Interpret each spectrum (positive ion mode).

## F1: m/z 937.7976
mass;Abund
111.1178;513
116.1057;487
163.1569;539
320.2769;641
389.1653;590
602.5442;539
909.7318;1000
Composition C59H105N2O6+; not identified further. Another ion of the same compound would help confirm this. Elutes at 8.1 min. CE 20.

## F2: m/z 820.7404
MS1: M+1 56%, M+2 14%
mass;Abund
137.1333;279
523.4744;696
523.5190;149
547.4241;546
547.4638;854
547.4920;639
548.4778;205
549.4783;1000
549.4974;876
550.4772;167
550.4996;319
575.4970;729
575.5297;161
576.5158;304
Best ion formula, uncertain: C51H98NO6+. A better scan would help confirm this. Elutes at 8.1 min. CE 20.

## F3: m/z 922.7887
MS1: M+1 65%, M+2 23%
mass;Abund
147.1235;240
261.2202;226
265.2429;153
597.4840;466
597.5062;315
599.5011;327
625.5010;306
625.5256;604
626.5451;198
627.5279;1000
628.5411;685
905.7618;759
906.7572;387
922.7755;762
Main product ions: 906.7572 C58H100NO6+, 905.7618 C59H101O6+, 599.5011 C39H67O4+, 597.4840 C39H65O4+. Composition C59H104NO6+; not identified further. Class: Glycerolipids. Elutes at 8.1 min. CE 20.

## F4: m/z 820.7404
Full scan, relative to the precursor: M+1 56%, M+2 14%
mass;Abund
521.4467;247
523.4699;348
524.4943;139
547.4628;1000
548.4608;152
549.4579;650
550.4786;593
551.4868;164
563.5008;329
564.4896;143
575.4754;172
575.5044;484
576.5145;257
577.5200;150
Fragment formulas: 577.5200 C37H69O4+, 575.5044 C37H67O4+, 563.5008 C36H67O4+, 523.4699 C33H63O4+. Best ion formula, uncertain: C51H98NO6+. Class: Glycerolipids. Elutes at 8.1 min. CE 20.

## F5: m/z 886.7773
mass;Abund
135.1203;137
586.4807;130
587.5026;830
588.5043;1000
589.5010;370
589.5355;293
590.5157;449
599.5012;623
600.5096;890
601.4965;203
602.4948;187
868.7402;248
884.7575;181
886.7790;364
Composition C56H102NO6+; not identified further. The selected precursor is its M+2 isotope peak. Elutes at 8.1 min. CE 20.

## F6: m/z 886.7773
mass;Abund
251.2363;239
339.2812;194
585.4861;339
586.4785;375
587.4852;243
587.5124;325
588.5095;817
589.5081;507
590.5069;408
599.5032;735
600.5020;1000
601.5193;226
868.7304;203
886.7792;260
Composition C56H102NO6+; not identified further. Class: Glycerolipids. The selected precursor is its M+2 isotope peak. Elutes at 8.1 min. CE 20.

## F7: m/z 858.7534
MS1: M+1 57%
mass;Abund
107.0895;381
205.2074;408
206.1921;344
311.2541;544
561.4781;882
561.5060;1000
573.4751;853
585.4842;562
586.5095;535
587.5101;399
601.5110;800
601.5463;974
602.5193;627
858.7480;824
Composition C54H100NO6+; not identified further. A better scan would help confirm this. Elutes at 8.1 min. CE 20.

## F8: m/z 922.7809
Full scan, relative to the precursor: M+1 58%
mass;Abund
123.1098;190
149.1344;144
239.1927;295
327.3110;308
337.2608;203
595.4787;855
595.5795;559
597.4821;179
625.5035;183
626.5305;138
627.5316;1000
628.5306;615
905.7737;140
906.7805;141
Fragments: 628.5306 C40H70NO4+, 627.5316 C41H71O4+, 595.5795 C42H75O+. Best ion formula, uncertain: C59H104NO6+. Class: Glycerolipids. Elutes at 8.2 min. CE 20.

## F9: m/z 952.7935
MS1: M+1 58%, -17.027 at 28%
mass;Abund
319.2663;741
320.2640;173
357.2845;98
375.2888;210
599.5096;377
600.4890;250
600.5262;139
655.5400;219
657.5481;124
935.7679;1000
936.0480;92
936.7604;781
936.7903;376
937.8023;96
Best ion formula, uncertain: C60H106NO7+. Elutes at 8.2 min. CE 20.

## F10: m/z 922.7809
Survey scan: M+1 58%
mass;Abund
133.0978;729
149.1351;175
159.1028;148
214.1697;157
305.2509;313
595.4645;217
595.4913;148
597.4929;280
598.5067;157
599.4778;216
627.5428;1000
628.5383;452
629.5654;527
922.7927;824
Fragment formulas: 629.5654 C45H73O+, 598.5067 C35H68NO6+. Best ion formula, uncertain: C59H104NO6+. Class: Glycerolipids. Elutes at 8.2 min. CE 20.

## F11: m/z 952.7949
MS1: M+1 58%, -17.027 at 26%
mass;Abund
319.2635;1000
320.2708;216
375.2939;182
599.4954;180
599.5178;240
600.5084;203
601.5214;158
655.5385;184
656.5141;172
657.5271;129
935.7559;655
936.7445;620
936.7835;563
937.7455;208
Tentatively the lipid HexCer 54:6;O2 (C60H107NO8, [M+H-H2O]+). Elutes at 8.2 min. CE 20.

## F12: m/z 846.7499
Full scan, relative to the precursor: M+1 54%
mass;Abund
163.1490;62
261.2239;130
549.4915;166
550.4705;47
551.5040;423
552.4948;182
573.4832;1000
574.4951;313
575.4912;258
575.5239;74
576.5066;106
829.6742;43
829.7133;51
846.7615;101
Composition C53H100NO6+; not identified further. Class: Glycerolipids. Elutes at 8.2 min. CE 20.

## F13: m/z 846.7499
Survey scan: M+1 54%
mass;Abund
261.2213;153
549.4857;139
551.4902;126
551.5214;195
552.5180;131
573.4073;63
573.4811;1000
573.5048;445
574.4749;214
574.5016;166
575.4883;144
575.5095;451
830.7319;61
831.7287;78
Composition C53H100NO6+; not identified further. A better scan would help confirm this. Elutes at 8.2 min. CE 20.

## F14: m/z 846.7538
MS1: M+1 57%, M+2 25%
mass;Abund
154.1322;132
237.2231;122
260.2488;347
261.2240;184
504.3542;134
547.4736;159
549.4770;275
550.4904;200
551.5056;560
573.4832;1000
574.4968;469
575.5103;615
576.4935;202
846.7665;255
Composition C53H100NO6+; not identified further. A better scan would help confirm this. Elutes at 8.3 min. CE 20.

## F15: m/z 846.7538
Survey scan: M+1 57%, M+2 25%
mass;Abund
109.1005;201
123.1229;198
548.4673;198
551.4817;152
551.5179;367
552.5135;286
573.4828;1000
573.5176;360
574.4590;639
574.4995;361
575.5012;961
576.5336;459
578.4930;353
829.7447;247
Composition C53H100NO6+; not identified further. Class: Glycerolipids. Elutes at 8.3 min. CE 20.

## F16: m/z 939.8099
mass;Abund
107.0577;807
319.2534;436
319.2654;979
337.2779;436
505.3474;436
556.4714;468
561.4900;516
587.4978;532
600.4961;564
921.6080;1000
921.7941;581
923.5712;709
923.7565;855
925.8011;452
Best ion formula, uncertain: C59H107N2O6+. Another ion of the same compound would help confirm this. Elutes at 8.3 min. CE 20.

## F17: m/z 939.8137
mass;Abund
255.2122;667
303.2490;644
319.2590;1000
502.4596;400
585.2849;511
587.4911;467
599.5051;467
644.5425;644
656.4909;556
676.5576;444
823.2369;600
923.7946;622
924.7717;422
Best ion formula, uncertain: C59H107N2O6+. Another ion of the same compound would help confirm this. Elutes at 8.3 min. CE 20.

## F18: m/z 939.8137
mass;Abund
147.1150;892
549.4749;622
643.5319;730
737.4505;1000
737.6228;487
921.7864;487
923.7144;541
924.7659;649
Best ion formula, uncertain: C59H107N2O6+. Another ion of the same compound would help confirm this. Elutes at 8.3 min. CE 20.

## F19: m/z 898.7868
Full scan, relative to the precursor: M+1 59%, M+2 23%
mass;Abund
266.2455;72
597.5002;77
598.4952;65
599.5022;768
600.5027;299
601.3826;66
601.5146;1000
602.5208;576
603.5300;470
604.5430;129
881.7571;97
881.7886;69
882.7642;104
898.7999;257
Composition C57H104NO6+; not identified further. A better scan would help confirm this. Elutes at 8.4 min. CE 20.

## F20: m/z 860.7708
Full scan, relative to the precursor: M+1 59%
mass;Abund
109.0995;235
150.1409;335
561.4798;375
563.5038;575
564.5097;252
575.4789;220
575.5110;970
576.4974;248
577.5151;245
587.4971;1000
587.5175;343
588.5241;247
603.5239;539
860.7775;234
Composition C54H102NO6+; not identified further. A better scan would help confirm this. Elutes at 8.4 min. CE 20.

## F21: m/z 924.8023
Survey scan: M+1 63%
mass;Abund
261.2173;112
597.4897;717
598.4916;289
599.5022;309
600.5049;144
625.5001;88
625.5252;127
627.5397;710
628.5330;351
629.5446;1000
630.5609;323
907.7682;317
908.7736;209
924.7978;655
Fragment formulas: 908.7736 C58H102NO6+, 628.5330 C40H70NO4+, 599.5022 C39H67O4+, 597.4897 C39H65O4+. Composition C59H106NO6+; not identified further. Class: Glycerolipids. Elutes at 8.4 min. CE 20.

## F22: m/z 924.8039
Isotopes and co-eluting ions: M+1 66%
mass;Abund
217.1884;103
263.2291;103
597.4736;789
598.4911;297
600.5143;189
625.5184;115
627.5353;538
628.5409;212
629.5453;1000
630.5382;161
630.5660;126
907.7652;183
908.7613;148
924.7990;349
Composition C59H106NO6+; not identified further. Elutes at 8.5 min. CE 20.

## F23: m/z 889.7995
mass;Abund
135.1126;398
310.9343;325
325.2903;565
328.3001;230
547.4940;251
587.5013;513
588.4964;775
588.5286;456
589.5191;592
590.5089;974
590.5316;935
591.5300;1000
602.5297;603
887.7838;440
Best ion formula, uncertain: C55H105N2O6+. Another ion of the same compound would help confirm this. Elutes at 8.5 min. CE 20.

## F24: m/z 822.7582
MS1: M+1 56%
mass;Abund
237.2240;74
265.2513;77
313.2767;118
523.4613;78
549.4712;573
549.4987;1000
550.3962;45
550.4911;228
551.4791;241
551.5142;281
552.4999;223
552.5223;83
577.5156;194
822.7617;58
Fragments: 577.5156 C37H69O4+, 552.4999 C34H66NO4+, 265.2513 C18H33O+. Best ion formula, uncertain: C51H100NO6+. Elutes at 8.5 min. CE 20.

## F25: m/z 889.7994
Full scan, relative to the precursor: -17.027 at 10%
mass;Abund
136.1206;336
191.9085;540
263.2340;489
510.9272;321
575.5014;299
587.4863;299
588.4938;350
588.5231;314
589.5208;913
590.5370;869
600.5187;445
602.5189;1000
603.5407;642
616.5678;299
Best ion formula, uncertain: C55H105N2O6+. Another ion of the same compound would help confirm this. Elutes at 8.5 min. CE 20.

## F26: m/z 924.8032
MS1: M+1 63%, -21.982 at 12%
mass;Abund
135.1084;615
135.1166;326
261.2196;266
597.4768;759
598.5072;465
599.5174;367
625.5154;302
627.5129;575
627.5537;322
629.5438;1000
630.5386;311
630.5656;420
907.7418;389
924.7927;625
Best ion formula, uncertain: C59H106NO6+. Elutes at 8.5 min. CE 20.

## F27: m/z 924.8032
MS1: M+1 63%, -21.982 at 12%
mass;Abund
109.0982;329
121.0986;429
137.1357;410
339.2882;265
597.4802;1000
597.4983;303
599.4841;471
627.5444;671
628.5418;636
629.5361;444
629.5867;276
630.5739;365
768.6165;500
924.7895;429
Composition C59H106NO6+; not identified further. Class: Glycerolipids. Elutes at 8.5 min. CE 20.

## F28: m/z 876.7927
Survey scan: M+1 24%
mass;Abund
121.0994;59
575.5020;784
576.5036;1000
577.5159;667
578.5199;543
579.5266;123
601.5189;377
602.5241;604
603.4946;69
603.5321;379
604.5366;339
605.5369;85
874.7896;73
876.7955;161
Composition C55H104NO6+; not identified further. Class: Glycerolipids. The selected precursor is its M+2 isotope peak. Elutes at 8.5 min. CE 20.

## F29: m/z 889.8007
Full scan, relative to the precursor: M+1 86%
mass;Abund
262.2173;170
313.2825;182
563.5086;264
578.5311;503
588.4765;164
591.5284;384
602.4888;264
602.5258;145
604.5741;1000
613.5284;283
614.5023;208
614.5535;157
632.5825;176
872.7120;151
Best ion formula, uncertain: C55H105N2O6+. Another ion of the same compound would help confirm this. Elutes at 8.5 min. CE 20.

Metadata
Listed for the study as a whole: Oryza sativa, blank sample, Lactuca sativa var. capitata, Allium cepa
MS platform: Waters Xevo G2 Q-Tof
This injection: tissue: seed; organism: Persea americana
Title: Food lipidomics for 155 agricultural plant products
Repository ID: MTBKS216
